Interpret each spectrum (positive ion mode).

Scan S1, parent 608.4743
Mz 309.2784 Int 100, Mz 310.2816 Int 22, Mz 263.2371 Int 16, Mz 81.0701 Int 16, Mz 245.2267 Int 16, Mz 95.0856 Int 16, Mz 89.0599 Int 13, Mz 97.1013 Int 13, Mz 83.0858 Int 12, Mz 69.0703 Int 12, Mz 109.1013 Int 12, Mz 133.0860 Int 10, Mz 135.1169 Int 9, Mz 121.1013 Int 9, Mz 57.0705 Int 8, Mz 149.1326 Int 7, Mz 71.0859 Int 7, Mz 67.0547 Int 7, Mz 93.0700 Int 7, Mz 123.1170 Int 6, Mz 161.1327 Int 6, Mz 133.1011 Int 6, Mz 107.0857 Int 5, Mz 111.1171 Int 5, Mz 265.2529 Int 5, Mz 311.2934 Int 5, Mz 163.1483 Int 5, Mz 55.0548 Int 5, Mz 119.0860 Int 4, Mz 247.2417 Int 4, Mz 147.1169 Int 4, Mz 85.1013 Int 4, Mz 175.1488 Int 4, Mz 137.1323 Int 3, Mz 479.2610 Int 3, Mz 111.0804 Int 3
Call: Ion C32H66NO9+, likely [M+NH4]+ of C32H62O9; structure open. A better scan would help confirm this. Confidence 0.80. Retention 321 s.
Candidates for C32H62O9 [M+NH4]+, with the chance of each: 12% CCCCCCCCC=CCCCCCCCC(=O)OCCOCCOCCOCCOCCOCCOCCO (in silico); 88% none of these

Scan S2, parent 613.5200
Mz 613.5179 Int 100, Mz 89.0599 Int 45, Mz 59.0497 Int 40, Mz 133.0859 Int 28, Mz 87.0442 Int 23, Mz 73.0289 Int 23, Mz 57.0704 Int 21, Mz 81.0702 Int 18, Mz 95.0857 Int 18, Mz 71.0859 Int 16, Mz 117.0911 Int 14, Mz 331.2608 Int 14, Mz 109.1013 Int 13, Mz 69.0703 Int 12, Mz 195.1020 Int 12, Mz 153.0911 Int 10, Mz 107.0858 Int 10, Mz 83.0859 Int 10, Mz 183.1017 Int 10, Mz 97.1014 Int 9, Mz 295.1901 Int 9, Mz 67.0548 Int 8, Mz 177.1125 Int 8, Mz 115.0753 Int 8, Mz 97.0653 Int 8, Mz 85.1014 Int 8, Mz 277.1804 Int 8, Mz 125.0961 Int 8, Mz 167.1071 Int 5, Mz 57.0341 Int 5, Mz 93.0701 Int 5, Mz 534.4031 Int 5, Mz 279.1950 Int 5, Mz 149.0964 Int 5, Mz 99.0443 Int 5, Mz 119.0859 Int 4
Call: Tentative composition C38H70NaO4+. This ion alone may not settle the call. Confidence 0.73. Retention 321 s.

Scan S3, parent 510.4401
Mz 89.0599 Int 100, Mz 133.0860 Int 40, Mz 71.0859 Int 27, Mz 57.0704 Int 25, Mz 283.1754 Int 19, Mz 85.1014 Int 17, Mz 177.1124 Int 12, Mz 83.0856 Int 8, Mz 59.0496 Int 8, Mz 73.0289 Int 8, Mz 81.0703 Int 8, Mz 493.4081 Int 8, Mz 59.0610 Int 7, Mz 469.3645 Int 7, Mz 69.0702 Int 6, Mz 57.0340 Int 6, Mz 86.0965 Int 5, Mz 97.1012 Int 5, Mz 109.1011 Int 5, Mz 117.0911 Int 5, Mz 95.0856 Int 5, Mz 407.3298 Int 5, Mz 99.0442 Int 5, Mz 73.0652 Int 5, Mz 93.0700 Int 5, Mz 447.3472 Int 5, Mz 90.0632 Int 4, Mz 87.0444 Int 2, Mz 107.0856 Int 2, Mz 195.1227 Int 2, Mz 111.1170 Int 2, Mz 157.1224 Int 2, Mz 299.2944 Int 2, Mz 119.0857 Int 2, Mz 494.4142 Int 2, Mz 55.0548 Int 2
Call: [M+NH4]+ of C27H56O7; a weak lead is CCCCCCCCCCCCCCCOCCOCCOCCOCCOCCOCCO or something close to it. Confidence 0.51. Retention 320 s.
Candidates for C27H56O7 [M+NH4]+, with the chance of each: 33% CCCCCCCCCCCCCCCOCCOCCOCCOCCOCCOCCO; 67% none of these

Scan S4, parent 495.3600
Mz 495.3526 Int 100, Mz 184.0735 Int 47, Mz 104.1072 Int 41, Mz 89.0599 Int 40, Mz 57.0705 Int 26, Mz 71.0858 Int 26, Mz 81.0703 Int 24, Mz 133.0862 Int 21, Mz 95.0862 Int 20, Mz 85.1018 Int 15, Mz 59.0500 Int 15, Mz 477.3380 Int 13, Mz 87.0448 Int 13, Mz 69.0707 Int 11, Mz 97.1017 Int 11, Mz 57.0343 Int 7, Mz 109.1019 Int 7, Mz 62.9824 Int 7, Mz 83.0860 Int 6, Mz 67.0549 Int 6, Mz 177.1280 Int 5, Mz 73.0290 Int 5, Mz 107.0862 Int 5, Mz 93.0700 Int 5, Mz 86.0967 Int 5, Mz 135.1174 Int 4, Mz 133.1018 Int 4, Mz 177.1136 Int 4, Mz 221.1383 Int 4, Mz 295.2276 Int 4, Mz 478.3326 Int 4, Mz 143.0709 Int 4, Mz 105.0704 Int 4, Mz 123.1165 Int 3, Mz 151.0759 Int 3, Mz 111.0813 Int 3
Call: Fragments with one fitting formula: 133.0862 C6H13O3+, 104.1072 C5H14NO+, 95.0862 C7H11+, 89.0599 C4H9O2+, 85.1018 C6H13+, 81.0703 C6H9+, 71.0858 C5H11+, 57.0705 C4H9+. Retention 324 s.

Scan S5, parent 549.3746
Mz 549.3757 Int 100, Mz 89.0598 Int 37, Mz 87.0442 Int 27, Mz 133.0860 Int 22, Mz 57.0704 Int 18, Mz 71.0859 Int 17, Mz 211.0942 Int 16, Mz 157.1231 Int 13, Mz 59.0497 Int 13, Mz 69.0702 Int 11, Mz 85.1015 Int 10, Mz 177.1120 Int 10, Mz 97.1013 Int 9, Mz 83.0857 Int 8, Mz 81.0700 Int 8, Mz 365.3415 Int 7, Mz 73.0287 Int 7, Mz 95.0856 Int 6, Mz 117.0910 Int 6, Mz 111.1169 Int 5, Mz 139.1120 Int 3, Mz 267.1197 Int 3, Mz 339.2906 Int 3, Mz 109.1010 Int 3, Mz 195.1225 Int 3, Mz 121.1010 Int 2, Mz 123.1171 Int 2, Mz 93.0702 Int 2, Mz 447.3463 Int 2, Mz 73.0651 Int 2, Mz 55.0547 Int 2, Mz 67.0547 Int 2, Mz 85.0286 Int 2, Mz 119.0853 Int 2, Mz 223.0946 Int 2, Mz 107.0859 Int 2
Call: Tentative composition C30H54NaO7+. Retention 322 s.

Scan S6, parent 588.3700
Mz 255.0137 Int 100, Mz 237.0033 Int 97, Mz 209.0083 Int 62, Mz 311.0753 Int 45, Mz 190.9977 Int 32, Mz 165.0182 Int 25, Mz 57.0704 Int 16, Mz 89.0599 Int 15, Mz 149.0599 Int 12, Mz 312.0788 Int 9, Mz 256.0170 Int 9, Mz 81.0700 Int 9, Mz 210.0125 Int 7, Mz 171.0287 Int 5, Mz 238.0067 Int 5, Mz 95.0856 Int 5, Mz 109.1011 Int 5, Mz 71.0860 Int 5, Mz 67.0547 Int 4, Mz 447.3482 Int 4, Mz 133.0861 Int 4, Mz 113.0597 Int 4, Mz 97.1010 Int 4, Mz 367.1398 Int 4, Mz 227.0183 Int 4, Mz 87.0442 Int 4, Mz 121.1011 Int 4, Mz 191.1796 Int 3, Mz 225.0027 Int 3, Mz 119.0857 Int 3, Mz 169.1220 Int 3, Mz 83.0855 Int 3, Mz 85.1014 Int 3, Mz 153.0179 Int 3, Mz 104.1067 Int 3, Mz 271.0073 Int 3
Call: Fragments with one fitting formula: 89.0599 C4H9O2+, 81.0700 C6H9+, 57.0704 C4H9+. Retention 322 s.

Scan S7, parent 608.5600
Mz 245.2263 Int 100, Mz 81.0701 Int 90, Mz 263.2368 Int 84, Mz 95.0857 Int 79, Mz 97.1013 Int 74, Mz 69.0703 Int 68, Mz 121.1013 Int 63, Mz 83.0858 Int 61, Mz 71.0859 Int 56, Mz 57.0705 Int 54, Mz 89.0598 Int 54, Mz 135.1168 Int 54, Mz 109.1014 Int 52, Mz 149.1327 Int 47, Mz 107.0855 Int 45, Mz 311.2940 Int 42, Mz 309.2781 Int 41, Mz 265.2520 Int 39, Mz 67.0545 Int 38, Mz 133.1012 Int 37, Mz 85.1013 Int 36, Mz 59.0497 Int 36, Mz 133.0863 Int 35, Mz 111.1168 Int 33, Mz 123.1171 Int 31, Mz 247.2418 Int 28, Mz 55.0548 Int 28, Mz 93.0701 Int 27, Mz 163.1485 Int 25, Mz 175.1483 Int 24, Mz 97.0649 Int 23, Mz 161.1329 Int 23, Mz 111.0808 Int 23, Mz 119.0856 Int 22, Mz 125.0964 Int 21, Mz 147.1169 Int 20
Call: Peaks explained: 263.2368 C18H31O+, 245.2263 C18H29+, 95.0857 C7H11+, 81.0701 C6H9+. Ion C38H74NO4+, likely [M+NH4]+ of C38H70O4; structure open. Likely class: Fatty Acyls. Confidence 0.87. Retention 324 s.

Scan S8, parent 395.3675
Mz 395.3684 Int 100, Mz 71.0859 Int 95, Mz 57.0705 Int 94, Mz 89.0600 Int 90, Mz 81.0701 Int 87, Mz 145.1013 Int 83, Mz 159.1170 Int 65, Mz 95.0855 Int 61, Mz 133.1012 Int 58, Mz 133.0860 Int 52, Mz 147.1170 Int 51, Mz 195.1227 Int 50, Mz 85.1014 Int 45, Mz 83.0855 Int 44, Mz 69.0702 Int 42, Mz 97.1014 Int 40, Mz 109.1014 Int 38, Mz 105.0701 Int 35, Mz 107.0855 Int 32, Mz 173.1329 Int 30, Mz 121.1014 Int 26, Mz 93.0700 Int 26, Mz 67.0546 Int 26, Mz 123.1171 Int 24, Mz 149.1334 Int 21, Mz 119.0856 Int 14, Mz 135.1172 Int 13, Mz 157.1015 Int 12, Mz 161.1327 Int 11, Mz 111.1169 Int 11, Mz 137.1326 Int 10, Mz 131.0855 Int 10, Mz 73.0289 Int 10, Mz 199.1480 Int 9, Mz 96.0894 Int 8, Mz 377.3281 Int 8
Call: Ion C29H47+, likely [M+H-2H2O]+ of C29H50O2; structure open. Likely class: Steroids and steroid derivatives. Confidence 0.84. Retention 324 s.

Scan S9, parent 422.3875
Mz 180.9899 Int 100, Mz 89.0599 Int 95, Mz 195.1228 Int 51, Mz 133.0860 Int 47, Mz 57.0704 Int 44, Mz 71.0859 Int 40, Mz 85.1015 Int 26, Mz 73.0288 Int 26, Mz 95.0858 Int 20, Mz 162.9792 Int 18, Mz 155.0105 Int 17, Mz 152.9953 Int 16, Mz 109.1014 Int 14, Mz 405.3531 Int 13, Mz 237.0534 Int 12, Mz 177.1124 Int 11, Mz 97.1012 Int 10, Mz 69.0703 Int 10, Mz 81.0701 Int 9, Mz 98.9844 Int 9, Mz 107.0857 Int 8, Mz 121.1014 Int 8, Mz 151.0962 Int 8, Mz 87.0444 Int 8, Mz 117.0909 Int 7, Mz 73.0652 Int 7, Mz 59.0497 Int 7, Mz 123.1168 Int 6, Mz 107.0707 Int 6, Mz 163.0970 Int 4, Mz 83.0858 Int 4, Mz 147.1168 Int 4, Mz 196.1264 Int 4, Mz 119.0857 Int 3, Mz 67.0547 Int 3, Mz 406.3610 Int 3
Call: Fragments with one fitting formula: 109.1014 C8H13+, 97.1012 C7H13+, 95.0858 C7H11+, 89.0599 C4H9O2+, 85.1015 C6H13+, 73.0288 C3H5O2+, 71.0859 C5H11+, 57.0704 C4H9+. Retention 322 s.

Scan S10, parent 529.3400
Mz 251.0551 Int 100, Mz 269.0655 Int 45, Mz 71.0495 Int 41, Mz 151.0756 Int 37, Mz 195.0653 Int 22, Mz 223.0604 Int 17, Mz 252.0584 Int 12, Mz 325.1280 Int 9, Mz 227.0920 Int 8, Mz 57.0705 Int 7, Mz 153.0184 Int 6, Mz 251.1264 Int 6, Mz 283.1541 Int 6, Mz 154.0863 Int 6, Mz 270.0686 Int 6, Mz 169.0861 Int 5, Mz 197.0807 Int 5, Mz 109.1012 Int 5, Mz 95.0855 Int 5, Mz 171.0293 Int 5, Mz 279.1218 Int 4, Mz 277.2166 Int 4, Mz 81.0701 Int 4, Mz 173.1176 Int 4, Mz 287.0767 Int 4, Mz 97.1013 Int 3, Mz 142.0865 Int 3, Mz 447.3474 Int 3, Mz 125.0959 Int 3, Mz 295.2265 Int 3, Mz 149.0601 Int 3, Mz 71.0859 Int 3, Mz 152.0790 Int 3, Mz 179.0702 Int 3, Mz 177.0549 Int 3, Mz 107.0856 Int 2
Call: Tentative composition C28H49O9+. Confidence 0.51. Retention 320 s.

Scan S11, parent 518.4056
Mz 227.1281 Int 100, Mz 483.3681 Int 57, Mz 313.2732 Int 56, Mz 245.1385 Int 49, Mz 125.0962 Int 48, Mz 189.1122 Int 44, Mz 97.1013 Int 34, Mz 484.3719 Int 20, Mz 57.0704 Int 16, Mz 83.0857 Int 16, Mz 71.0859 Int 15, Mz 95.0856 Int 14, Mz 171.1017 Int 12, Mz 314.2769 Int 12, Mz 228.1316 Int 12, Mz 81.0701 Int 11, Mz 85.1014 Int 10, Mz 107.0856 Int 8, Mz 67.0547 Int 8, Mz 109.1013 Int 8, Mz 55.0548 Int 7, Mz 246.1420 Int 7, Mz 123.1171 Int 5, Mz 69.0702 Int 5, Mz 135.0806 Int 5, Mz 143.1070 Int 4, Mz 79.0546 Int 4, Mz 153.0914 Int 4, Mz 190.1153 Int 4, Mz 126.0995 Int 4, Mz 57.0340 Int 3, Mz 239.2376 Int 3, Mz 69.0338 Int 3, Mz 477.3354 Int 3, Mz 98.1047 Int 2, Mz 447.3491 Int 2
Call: Assigned ions: 483.3681 C28H51O6+, 227.1281 C12H19O4+. Tentative composition C28H56NO7+. Retention 321 s.

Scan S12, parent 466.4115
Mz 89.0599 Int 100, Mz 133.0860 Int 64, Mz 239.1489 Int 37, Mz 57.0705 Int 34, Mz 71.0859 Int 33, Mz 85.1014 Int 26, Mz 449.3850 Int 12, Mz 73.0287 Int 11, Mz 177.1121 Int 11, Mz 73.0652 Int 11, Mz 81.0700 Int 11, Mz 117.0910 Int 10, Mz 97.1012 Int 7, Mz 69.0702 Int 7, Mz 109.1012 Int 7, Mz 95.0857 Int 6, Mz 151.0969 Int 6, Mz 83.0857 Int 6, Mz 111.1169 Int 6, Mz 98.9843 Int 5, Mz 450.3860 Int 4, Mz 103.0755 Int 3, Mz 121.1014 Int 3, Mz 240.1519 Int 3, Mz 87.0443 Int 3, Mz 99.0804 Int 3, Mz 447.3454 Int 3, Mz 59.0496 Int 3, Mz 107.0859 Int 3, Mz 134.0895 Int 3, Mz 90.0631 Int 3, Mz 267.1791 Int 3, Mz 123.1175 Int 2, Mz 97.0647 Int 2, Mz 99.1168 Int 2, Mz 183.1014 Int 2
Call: Fragment formulas: 239.1489 C10H23O6+, 57.0705 C4H9+. [M+NH4]+ of C25H52O6; a weak lead is CCCCCCCCCCCCCCCOCCOCCOCCOCCOCCO or something close to it. Likely class: Organooxygen compounds. Confidence 0.53. Retention 321 s.
Candidates for C25H52O6 [M+NH4]+, with the chance of each: 53% CCCCCCCCCCCCCCCOCCOCCOCCOCCOCCO; 47% none of these

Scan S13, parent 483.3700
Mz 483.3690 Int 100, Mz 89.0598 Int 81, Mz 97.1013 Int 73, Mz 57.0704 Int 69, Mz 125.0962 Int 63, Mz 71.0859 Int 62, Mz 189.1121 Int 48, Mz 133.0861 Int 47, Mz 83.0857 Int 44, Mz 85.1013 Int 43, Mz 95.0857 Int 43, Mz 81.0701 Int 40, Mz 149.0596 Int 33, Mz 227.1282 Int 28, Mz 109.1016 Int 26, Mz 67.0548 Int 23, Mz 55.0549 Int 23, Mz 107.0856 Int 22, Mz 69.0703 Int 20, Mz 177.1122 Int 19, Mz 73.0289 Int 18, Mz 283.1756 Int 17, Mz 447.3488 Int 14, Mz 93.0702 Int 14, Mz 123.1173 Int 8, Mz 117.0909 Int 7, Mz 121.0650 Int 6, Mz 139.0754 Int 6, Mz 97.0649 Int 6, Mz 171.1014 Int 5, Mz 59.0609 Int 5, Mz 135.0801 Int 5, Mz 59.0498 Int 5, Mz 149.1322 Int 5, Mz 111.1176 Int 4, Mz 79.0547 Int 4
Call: Tentative composition C28H51O6+. Possibly formed in the source. Confidence 0.77. Retention 322 s.

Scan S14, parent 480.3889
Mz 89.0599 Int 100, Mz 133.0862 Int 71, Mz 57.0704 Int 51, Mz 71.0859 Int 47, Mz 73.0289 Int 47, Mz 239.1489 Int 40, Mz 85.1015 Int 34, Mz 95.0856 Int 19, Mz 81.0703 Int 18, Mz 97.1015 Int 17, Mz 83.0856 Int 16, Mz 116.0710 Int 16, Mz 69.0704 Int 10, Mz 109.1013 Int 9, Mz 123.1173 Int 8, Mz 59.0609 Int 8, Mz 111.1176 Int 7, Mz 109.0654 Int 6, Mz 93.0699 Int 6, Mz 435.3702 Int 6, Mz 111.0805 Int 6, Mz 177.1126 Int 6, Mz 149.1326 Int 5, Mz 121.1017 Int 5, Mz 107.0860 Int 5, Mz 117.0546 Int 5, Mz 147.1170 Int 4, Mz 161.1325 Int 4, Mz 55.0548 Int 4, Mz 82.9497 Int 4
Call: Ion C25H54NO7+, likely [M+NH4]+ of C25H50O7; structure open. Likely class: Carboxylic acids and derivatives. Confidence 0.90. Retention 324 s.
Candidates for C25H50O7 [M+NH4]+, with the chance of each: 11% CCCCCCCCCCCCCCOCCOCCOCCOCCOCCOC=O (in silico); 5% CCCCCCCCCCCCCOCCOCCOCCOCCOCCOC(C)=O; 84% none of these

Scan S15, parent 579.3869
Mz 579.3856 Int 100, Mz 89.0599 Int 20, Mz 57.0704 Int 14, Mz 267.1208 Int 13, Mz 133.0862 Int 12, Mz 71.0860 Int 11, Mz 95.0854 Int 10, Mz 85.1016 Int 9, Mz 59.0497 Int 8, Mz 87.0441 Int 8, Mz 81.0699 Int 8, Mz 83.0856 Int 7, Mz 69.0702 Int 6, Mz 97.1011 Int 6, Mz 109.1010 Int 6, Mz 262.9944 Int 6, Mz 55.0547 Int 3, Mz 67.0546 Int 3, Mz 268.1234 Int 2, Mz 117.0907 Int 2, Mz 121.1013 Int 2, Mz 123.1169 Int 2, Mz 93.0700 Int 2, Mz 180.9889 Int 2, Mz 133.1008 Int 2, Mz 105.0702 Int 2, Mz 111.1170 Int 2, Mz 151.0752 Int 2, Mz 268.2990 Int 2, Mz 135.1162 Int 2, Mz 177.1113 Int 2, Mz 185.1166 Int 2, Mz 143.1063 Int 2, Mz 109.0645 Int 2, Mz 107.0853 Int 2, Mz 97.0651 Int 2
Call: Tentative composition C31H56NaO8+. Confidence 0.56. Retention 320 s.

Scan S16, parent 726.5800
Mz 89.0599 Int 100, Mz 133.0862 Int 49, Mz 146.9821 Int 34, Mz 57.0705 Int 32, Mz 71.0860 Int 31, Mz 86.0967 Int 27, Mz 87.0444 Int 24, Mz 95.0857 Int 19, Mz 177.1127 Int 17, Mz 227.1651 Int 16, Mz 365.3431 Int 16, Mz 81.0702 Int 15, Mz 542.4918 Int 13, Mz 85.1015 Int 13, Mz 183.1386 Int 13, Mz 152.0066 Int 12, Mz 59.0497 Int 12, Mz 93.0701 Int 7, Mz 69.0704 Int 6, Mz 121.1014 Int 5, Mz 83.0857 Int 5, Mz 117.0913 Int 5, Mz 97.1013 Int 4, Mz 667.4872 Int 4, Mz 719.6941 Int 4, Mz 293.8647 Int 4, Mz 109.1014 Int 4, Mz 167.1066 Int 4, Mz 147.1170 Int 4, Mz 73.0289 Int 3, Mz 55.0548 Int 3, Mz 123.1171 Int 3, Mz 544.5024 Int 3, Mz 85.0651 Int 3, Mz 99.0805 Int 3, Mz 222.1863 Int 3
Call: Fragments with one fitting formula: 133.0862 C6H13O3+, 95.0857 C7H11+, 89.0599 C4H9O2+, 87.0444 C4H7O2+, 86.0967 C5H12N+, 81.0702 C6H9+, 71.0860 C5H11+, 57.0705 C4H9+. Retention 325 s.

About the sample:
Species: Homo sapiens
MS platform: Q Exactive
Study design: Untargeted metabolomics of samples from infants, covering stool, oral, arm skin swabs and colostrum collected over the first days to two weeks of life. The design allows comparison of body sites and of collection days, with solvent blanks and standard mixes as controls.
Extract: ethanol-water (9:1)
Material: feces
Method: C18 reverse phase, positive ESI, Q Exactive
Time: day 6
Accession: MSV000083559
